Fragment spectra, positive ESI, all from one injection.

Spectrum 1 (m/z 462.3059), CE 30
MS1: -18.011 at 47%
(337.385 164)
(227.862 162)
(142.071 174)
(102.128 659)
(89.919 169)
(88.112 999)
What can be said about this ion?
Low-mass fragments fit 102.128 C6H16N+, 88.112 C5H14N+. Formula candidates: C23H44NO8+ 0.25. Elutes at 20.7 min.

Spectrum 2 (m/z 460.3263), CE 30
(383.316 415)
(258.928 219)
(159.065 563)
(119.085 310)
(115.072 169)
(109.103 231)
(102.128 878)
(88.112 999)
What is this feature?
Formula candidates: C24H46NO7+ 0.79. Assuming C24H46NO7+: fragments: 383.316 C23H43O4+, 159.065 C7H11O4+, 119.085 C9H11+. The spectrum may be mixed. Elutes at 20.7 min.

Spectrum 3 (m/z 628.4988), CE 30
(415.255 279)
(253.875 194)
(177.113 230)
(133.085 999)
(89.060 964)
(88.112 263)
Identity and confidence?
Best ion formula, uncertain: C32H70NO10+. Estimated probability 0.64. Elutes at 20.7 min.
Assigned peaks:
- m/z 89.060 C4H9O2+
- m/z 133.085 C6H13O3+

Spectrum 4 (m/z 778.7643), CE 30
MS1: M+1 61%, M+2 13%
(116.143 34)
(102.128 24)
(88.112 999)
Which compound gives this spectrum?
Best ion formula, uncertain: C50H100NO4+. This scan alone may not settle the call. Estimated probability 0.70. Elutes at 20.7 min.

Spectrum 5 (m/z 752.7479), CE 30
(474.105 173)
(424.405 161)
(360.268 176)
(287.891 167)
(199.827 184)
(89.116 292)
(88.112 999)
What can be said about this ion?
Best ion formula, uncertain: C48H98NO4+. This scan alone may not settle the call. Elutes at 20.7 min.

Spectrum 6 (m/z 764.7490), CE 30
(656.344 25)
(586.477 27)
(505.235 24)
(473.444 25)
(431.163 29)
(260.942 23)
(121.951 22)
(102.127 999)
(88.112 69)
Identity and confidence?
Best ion formula, uncertain: C49H98NO4+. This scan alone may not settle the call. Estimated probability 0.70. The spectrum may be mixed. Elutes at 20.7 min.

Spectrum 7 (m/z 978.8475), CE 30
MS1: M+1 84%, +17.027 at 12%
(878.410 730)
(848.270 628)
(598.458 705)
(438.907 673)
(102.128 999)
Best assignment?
Best ion formula, uncertain: C63H112NO6+. Some main peaks are unassigned, so the spectrum may be mixed. Elutes at 20.7 min.

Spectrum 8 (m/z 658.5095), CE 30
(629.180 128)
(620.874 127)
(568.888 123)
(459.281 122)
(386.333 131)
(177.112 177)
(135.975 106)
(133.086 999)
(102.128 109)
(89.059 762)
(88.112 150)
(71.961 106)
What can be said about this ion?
Best ion formula, uncertain: C33H72NO11+. Class: Organooxygen compounds. Estimated probability 0.63. Elutes at 20.7 min.
Chance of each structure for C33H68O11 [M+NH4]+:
- C13-Alcohol-10-ethoxylate, CCCCCCCCCCCCCOCCOCCOCCOCCOCCOCCOCCOCCOCCOCCO, p=0.15
- not listed, p=0.85
Assigned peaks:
- m/z 89.059 C4H9O2+
- m/z 133.086 C6H13O3+
- m/z 177.112 C8H17O4+

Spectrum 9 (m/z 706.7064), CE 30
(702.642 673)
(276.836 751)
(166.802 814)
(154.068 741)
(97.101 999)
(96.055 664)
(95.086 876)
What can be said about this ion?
Best ion formula, uncertain: C46H92NO3+. This scan alone may not settle the call. Some main peaks are unassigned, so the spectrum may be mixed. Elutes at 20.6 min.

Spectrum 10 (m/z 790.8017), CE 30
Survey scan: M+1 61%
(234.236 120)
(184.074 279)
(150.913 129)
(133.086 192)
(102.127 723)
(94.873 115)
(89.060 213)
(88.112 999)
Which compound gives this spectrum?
Low-mass fragments fit 102.127 C6H16N+, 89.060 C4H9O2+, 88.112 C5H14N+. Elutes at 20.6 min.

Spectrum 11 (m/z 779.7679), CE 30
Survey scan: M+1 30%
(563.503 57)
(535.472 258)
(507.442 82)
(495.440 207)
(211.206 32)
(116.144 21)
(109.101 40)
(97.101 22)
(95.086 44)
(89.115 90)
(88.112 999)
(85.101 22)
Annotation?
Best ion formula, uncertain: C50H100NO4+. The selected precursor is its M+1 isotope peak. Estimated probability 0.70. Elutes at 20.7 min.

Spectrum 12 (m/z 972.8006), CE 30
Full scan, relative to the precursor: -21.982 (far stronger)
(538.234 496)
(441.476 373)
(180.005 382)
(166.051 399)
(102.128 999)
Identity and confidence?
Best ion formula, uncertain: C63H106NO6+. Estimated probability 0.64. Elutes at 20.7 min.

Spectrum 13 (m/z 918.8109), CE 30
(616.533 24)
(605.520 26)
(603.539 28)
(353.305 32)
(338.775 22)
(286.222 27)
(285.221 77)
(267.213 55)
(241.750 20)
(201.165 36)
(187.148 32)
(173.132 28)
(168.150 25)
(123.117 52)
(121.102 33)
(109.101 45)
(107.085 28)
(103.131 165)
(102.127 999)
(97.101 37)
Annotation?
Low-mass fragments fit 123.117 C9H15+, 102.127 C6H16N+. The spectrum may be mixed. Elutes at 20.7 min.

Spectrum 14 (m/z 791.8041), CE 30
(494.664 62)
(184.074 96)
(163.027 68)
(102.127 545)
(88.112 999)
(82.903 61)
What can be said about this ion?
Low-mass fragments fit 102.127 C6H16N+, 88.112 C5H14N+. Elutes at 20.7 min.

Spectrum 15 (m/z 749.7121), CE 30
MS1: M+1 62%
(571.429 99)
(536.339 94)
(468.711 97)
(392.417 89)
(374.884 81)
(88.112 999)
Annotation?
Low-mass fragments fit 88.112 C5H14N+. Formula candidates: C47H93N2O4+ 0.18. Elutes at 20.7 min.

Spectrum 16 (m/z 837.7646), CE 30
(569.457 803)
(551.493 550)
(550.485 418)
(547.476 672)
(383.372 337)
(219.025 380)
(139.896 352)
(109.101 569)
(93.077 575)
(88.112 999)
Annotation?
Ion formula C51H101N2O6+; adduct and structure open. This ion alone may not settle the call. The spectrum may be mixed. Elutes at 20.7 min.

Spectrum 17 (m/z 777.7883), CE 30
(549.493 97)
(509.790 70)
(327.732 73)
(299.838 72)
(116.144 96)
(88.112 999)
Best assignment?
Low-mass fragments fit 116.144 C7H18N+, 88.112 C5H14N+. Elutes at 20.7 min.

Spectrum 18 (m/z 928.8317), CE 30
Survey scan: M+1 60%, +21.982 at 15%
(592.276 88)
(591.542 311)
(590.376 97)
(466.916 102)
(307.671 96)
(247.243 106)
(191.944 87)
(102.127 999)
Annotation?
Best ion formula, uncertain: C59H110NO6+. Estimated probability 0.69. Elutes at 20.7 min.

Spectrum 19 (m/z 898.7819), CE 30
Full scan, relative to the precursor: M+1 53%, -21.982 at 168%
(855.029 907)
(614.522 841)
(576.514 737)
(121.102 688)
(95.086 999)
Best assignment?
Best ion formula, uncertain: C57H104NO6+. This scan alone may not settle the call. Elutes at 20.7 min.

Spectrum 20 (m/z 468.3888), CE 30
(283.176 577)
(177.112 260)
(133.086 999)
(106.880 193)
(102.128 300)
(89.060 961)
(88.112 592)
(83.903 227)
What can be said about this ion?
Best ion formula, uncertain: C24H54NO7+. Class: Organooxygen compounds. Estimated probability 0.77. Elutes at 20.6 min.

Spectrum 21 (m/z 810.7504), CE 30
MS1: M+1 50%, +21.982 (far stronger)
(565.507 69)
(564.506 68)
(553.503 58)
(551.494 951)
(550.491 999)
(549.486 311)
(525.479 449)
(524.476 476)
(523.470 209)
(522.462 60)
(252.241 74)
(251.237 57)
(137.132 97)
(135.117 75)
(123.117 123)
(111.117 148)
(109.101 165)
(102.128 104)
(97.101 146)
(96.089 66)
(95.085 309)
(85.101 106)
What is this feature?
Low-mass fragments fit 137.132 C10H17+, 123.117 C9H15+, 111.117 C8H15+, 109.101 C8H13+, 102.128 C6H16N+, 97.101 C7H13+, 95.085 C7H11+, 85.101 C6H13+. Elutes at 20.7 min.

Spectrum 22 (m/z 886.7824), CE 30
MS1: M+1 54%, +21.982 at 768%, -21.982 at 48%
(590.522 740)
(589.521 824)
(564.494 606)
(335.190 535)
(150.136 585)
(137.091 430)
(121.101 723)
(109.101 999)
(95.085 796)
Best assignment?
Best ion formula, uncertain: C56H104NO6+. This scan alone may not settle the call. Elutes at 20.7 min.

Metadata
Organism: Caenorhabditis elegans
Instrument: Thermo Orbitrap ID-X Tribrid
Study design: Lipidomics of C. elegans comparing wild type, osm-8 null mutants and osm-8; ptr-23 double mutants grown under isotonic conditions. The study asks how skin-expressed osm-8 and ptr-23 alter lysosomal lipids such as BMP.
Method: positive mode lipidomics, C18
Medium: NGM plates with OP50, 51 mM NaCl
Material: whole worms (day 1 adults)
Time: day 1 adult
Genotype: wild type
Title: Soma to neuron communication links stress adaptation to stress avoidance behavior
